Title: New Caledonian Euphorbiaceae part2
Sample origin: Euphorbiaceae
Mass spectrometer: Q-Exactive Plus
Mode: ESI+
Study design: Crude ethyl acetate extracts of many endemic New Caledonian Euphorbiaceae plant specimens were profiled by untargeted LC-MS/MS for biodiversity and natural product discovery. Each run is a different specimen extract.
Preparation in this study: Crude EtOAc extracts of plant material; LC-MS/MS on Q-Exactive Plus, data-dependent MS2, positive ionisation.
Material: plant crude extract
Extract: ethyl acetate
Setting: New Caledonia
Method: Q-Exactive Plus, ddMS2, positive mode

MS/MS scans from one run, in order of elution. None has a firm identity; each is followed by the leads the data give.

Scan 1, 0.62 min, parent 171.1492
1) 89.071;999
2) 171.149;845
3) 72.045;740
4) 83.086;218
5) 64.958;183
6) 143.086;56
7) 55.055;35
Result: Low-mass fragments fit 89.071 C3H9N2O+, 83.086 C6H11+, 72.045 C3H6NO+.

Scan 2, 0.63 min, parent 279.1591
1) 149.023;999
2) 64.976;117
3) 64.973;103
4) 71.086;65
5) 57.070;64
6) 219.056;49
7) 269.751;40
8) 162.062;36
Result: Low-mass fragments fit 71.086 C5H11+, 57.070 C4H9+.

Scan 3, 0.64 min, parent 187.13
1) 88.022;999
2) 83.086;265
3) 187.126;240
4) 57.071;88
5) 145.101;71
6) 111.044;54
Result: No annotation.

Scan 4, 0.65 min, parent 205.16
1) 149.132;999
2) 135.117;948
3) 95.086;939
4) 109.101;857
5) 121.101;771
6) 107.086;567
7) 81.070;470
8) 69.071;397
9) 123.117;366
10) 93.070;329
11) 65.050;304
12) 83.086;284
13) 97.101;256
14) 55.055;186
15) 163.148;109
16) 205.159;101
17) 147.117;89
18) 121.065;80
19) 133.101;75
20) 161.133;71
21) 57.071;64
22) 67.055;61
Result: Low-mass fragments fit 163.148 C12H19+, 161.133 C12H17+, 149.132 C11H17+, 121.065 C8H9O+, 109.101 C8H13+, 107.086 C8H11+, 97.101 C7H13+, 95.086 C7H11+, 93.070 C7H9+, 83.086 C6H11+, 81.070 C6H9+, 69.071 C5H9+, 67.055 C5H7+, 57.071 C4H9+, 55.055 C4H7+.

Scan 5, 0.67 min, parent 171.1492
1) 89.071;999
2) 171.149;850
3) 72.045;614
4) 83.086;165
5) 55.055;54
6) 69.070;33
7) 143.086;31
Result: Low-mass fragments fit 89.071 C3H9N2O+, 83.086 C6H11+, 72.045 C3H6NO+, 55.055 C4H7+.

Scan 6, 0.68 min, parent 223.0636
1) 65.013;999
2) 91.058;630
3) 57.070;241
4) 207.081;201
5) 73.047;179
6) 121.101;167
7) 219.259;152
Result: Low-mass fragments fit 57.070 C4H9+.

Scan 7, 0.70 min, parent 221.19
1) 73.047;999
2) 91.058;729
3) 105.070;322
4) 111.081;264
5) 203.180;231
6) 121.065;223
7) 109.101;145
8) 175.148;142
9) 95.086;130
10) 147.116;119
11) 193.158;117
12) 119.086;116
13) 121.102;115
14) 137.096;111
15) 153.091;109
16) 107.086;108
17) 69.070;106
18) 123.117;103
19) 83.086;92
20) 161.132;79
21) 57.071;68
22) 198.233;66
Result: Low-mass fragments fit 161.132 C12H17+, 121.065 C8H9O+, 119.086 C9H11+, 111.081 C7H11O+, 109.101 C8H13+, 107.086 C8H11+, 105.070 C8H9+, 95.086 C7H11+, 83.086 C6H11+, 69.070 C5H9+, 57.071 C4H9+.

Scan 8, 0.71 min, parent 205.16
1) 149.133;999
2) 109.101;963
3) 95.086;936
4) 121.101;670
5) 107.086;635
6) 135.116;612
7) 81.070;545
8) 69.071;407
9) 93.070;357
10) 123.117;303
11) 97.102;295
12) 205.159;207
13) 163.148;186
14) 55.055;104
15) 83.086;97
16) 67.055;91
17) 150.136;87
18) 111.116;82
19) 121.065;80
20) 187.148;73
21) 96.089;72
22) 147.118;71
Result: Low-mass fragments fit 163.148 C12H19+, 149.133 C11H17+, 121.065 C8H9O+, 111.116 C8H15+, 109.101 C8H13+, 107.086 C8H11+, 97.102 C7H13+, 95.086 C7H11+, 93.070 C7H9+, 83.086 C6H11+, 81.070 C6H9+, 69.071 C5H9+, 67.055 C5H7+, 55.055 C4H7+.
